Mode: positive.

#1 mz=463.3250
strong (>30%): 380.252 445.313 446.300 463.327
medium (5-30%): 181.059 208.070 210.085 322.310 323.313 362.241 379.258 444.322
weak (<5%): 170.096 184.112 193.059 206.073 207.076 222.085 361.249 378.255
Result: Tentative formulas, best first: C23H44N4NaO4+ (90% of fragment height). Neutral losses: NH3 to 446.300. By mass alone: 170.096 C12H12N+. RT 36.0 min.

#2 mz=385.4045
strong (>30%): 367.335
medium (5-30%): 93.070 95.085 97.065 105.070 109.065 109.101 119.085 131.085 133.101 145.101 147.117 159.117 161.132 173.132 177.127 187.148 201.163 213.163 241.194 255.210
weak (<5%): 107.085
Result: By mass alone: 159.117 C12H15+, 109.065 C7H9O+, 97.065 C6H9O+. RT 36.4 min.

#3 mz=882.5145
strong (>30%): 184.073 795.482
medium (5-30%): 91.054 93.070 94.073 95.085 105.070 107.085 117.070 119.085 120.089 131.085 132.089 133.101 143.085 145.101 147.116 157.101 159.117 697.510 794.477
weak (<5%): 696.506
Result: By mass alone: 131.085 C10H11+, 93.070 C7H9+, 91.054 C7H7+. Often a marker: 91.054 (benzyl or tropylium); isomers are possible. RT 36.5 min.

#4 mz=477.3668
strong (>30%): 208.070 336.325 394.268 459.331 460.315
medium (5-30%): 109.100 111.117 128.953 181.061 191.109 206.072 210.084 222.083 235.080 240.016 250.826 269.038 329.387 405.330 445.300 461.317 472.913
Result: Ion formula probably C28H49N2O4+. A better scan would help confirm this. RT 36.7 min.

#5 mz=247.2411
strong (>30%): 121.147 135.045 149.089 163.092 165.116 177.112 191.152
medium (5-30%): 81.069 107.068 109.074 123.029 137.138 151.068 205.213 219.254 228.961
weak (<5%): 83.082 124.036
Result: The ion is C18H31+. A better scan would help confirm this. Much of the strong signal is not assigned to this ion. RT 36.8 min.

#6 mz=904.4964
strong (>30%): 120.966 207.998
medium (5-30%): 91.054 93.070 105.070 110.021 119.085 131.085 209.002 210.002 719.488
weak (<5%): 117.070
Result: By mass alone: 131.085 C10H11+, 93.070 C7H9+, 91.054 C7H7+. RT 37.2 min.

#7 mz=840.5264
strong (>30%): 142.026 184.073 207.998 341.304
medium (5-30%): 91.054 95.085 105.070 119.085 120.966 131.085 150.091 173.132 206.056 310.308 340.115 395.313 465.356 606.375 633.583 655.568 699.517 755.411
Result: By mass alone: 173.132 C13H17+, 105.070 C8H9+, 95.085 C7H11+. RT 37.2 min.

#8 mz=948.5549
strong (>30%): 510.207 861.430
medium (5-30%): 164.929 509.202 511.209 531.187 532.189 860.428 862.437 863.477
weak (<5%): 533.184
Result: Ion formula probably C51H83NO13P+. Another ion of the same compound would help confirm this. Much of the strong signal is not assigned to this ion. RT 37.3 min.

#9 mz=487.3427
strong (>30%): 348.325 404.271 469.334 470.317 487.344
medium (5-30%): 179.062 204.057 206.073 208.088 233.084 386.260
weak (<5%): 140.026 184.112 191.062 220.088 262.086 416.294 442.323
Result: Ion formula probably C30H47O5+. A better scan would help confirm this. RT 37.3 min.

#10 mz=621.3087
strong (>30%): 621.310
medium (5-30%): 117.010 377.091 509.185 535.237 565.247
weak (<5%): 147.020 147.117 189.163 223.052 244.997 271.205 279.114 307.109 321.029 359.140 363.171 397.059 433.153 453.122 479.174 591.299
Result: Ion C33H51O7P2+, likely [M+H]+ of C33H50O7P2; structure open. A better scan would help confirm this. RT 37.5 min.
Structure candidates for C33H50O7P2 [M+H]+, most likely first: CC(C)(C)c1ccc(OP2OCC3(CO2)COP(=O)(Oc2ccc(C(C)(C)C)cc2C(C)(C)C)OC3)c(C(C)(C)C)c1 (0.29); CC(C)(C)c1ccc(OP2(=O)OCC3(CO2)COP(=O)(c2ccc(C(C)(C)C)cc2C(C)(C)C)OC3)c(C(C)(C)C)c1 (in silico) (0.03); something else (0.68)

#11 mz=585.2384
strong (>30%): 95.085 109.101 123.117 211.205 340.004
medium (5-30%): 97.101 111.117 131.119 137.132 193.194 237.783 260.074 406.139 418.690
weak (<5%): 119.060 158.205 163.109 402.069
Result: By mass alone: 123.117 C9H15+, 109.101 C8H13+, 95.085 C7H11+. RT 37.7 min.

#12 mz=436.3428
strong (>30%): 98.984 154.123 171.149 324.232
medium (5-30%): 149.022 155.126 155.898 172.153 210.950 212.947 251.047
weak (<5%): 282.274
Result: Ion formula probably C26H46NO4+. A better scan would help confirm this. RT 37.8 min.

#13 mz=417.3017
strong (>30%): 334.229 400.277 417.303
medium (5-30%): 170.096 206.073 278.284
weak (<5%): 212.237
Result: Tentative formulas, best first: C26H42ClN2+ (100% of fragment height). Neutral losses: NH3 to 400.277. By mass alone: 170.096 C12H12N+. RT 38.2 min.

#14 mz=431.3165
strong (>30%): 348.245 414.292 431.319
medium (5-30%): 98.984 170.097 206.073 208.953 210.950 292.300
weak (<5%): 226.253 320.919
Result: Neutral losses: NH3 to 414.292. By mass alone: 170.097 C12H12N+. RT 38.2 min.

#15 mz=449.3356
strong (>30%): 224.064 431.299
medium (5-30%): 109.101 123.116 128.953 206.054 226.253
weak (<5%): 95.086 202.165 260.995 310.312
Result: Ion formula probably C26H45N2O4+. A better scan would help confirm this. RT 38.2 min.

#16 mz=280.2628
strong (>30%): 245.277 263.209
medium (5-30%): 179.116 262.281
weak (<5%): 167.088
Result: The ion is C18H34NO+. A better scan would help confirm this. Much of the strong signal is not assigned to this ion. RT 38.3 min.

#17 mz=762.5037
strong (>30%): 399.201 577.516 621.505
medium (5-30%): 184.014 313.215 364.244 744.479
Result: The ion is C43H73NO8P+. A better scan would help confirm this. RT 38.4 min.

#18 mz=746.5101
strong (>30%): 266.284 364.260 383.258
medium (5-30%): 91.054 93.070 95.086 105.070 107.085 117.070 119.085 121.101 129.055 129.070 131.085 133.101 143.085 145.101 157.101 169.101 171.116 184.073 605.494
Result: Ion formula probably C43H73NO7P+. RT 38.5 min.

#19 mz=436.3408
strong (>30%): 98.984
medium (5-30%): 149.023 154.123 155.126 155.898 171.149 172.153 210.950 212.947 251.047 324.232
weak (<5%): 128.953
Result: Ion formula probably C26H46NO4+. A better scan would help confirm this. Much of the strong signal is not assigned to this ion. RT 38.9 min.

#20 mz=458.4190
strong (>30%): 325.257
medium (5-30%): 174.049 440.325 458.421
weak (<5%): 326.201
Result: The ion is C27H56NO4+. A better scan would help confirm this. Much of the strong signal is not assigned to this ion. RT 39.1 min.

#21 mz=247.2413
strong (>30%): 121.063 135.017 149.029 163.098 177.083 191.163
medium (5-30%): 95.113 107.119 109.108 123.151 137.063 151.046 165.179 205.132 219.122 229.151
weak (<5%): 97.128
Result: The ion is C18H31+. A better scan would help confirm this. Much of the strong signal is not assigned to this ion. RT 39.1 min.

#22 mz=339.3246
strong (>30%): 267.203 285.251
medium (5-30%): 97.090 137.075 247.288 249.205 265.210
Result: Ion formula probably C22H43O2+. Much of the strong signal is not assigned to this ion. RT 39.2 min.

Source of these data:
Source: Mus musculus
Mass spectrometer: LTQ Orbitrap Velos
Time: 4 days
Material: brain cortex
Treatment: mock (PBS)
Strain: C57BL/6J
Extract: MPLEx chloroform/methanol, lipid phase
Method: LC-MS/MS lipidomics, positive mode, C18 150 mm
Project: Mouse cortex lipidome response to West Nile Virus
